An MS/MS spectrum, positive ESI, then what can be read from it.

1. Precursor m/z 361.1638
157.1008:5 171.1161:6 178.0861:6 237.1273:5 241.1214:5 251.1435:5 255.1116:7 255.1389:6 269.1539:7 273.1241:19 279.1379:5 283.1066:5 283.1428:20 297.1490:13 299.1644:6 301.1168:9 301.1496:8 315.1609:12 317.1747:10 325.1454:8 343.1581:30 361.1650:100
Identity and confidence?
Best ion formula, uncertain: C20H25O6+. Observed at 328 s.
Annotated peaks: 157.1008 C12H13+; 171.1161 C13H15+ (C7H10O6 lost); 237.1273 C17H17O+ (C3H8O5 lost); 241.1214 C16H17O2+ (C4H8O4 lost); 251.1435 C18H19O+ (C2H6O5 lost); 255.1389 C17H19O2+ (C3H6O4 lost); 269.1539 C18H21O2+ (C2H4O4 lost); 279.1379 C19H19O2+ (CH6O4 lost); 297.1490 C19H21O3+ (CH2O2 + H2O lost); 299.1644 C19H23O3+ (CH2O3 lost); 317.1747 C19H25O4+ (CO2 lost); 361.1650 C20H25O6+ (precursor)

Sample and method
Source given for the study: environmental samples
Mass spectrometer: Q Exactive
Study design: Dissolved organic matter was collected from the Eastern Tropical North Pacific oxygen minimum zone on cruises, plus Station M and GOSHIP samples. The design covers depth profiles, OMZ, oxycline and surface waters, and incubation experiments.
Extract: solid phase extraction (PPL), methanol
Method: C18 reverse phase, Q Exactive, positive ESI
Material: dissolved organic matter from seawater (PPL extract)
Setting: oxycline
Study: Lab ETNP 2017 and 2018
Tags: DOM, marine metabolomes
